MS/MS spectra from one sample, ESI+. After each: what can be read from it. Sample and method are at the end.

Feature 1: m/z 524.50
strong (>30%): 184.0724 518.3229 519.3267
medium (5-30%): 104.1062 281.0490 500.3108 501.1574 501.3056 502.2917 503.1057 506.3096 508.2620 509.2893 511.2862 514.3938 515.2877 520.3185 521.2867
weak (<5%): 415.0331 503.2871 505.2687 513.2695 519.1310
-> Reads as siloxane background ion. This scan alone may not settle the call. Retention time: 16.2 min.

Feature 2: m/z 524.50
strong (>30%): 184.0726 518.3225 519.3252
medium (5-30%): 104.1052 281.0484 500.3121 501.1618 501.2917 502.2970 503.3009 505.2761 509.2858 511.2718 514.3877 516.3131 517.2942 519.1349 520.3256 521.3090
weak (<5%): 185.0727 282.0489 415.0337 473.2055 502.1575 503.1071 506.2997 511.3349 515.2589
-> Reads as siloxane background ion. This scan alone may not settle the call. Retention time: 16.2 min.

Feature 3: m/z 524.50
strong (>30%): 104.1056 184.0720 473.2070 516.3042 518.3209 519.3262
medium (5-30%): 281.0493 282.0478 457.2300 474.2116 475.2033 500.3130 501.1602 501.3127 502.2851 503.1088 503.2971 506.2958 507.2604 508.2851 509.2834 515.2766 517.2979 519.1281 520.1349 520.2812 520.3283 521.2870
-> Reads as siloxane background ion. This scan alone may not settle the call. Retention time: 16.2 min.

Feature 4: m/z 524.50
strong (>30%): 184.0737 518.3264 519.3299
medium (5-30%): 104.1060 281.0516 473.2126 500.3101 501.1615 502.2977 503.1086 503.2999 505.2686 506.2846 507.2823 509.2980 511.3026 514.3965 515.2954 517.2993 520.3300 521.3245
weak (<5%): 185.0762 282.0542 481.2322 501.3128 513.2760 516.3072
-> Reads as siloxane background ion. This scan alone may not settle the call. Retention time: 16.1 min.

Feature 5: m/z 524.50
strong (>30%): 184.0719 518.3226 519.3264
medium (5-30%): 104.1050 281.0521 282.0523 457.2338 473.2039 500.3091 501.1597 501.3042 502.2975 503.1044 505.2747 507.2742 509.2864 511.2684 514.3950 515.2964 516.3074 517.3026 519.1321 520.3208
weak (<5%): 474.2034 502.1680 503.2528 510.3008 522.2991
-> Reads as siloxane background ion. This scan alone may not settle the call. Retention time: 16.2 min.

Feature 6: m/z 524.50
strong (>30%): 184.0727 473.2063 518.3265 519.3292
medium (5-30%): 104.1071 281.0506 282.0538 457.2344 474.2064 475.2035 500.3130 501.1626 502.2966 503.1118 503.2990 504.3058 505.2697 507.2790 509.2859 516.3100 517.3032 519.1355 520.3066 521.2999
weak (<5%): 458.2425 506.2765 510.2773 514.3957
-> Reads as siloxane background ion. This scan alone may not settle the call. Retention time: 16.2 min.

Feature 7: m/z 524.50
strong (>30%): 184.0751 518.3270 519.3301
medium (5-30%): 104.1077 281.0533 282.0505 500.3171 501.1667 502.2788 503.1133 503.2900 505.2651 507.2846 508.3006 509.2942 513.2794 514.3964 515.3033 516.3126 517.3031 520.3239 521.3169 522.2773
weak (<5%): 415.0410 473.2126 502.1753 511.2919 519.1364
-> Reads as siloxane background ion. This scan alone may not settle the call. Retention time: 16.1 min.

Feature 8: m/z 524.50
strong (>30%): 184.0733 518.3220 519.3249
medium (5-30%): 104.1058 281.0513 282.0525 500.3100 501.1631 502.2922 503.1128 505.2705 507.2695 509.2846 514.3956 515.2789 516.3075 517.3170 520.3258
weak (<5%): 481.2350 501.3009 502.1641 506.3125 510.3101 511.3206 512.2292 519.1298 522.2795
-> Reads as siloxane background ion. This scan alone may not settle the call. Retention time: 16.1 min.

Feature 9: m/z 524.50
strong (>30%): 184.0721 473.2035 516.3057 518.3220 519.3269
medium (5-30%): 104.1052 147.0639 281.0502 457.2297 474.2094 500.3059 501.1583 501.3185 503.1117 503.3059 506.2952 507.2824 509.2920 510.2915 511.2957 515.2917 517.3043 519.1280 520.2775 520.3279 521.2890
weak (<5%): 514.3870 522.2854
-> Reads as siloxane background ion. This scan alone may not settle the call. Retention time: 16.2 min.

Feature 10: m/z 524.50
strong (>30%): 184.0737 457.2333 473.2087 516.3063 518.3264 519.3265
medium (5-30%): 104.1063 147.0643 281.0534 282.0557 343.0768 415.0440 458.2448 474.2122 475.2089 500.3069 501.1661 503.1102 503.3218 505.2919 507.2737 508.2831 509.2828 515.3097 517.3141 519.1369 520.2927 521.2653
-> Reads as siloxane background ion. This scan alone may not settle the call. Retention time: 16.2 min.

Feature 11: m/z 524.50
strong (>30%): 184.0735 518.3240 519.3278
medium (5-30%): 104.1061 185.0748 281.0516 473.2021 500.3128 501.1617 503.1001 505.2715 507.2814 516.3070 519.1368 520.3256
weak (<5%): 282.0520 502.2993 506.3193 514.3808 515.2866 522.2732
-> Reads as siloxane background ion. This scan alone may not settle the call. Retention time: 16.1 min.

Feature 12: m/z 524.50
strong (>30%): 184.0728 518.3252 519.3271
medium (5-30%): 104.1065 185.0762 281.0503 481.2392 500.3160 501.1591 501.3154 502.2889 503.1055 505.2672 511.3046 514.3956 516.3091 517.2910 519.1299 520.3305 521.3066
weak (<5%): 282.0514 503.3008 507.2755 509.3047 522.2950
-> Reads as siloxane background ion. This scan alone may not settle the call. Retention time: 16.1 min.

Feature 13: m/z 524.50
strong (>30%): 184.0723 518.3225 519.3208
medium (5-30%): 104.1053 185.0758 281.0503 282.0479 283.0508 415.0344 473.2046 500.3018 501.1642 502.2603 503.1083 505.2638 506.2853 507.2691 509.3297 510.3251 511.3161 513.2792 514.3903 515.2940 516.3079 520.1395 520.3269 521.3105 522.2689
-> Reads as siloxane background ion. This scan alone may not settle the call. Retention time: 16.0 min.

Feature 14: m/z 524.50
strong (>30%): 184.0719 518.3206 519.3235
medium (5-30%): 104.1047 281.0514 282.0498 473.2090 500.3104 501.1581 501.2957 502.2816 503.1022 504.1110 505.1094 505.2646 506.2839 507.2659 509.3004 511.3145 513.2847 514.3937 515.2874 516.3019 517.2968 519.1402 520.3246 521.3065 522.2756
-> Reads as siloxane background ion. This scan alone may not settle the call. Retention time: 16.0 min.

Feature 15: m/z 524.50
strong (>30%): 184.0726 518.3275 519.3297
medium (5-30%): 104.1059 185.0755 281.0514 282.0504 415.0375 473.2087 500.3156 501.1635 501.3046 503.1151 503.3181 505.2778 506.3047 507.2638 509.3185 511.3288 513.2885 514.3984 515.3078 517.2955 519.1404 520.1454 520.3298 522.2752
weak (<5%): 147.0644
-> Reads as siloxane background ion. This scan alone may not settle the call. Retention time: 16.1 min.

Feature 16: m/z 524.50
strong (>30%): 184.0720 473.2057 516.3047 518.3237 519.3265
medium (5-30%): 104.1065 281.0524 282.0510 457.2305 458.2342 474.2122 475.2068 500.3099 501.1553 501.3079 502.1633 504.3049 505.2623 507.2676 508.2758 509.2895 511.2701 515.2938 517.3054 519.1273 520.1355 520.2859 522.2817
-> Reads as siloxane background ion. This scan alone may not settle the call. Retention time: 16.2 min.

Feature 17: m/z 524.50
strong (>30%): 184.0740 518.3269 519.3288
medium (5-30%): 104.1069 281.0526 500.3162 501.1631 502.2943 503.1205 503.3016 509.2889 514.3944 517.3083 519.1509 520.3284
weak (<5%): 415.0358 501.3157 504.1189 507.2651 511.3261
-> Reads as siloxane background ion. This scan alone may not settle the call. Retention time: 16.1 min.

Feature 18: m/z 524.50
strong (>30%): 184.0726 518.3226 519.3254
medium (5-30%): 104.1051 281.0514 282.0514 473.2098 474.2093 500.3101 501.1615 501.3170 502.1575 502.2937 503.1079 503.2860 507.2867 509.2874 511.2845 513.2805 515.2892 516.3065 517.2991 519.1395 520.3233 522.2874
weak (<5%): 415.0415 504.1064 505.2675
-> Reads as siloxane background ion. This scan alone may not settle the call. Retention time: 16.2 min.

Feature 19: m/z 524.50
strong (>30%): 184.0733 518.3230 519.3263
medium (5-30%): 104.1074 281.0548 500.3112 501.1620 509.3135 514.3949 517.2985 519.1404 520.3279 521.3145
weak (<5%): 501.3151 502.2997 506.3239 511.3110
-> Reads as siloxane background ion. This scan alone may not settle the call. Retention time: 16.1 min.

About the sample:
Species: Homo sapiens
Mass spectrometer: TripleTOF 5600+
Method: SWATH positive mode
Clinical group: NASH without carcinoma
Material: serum
Data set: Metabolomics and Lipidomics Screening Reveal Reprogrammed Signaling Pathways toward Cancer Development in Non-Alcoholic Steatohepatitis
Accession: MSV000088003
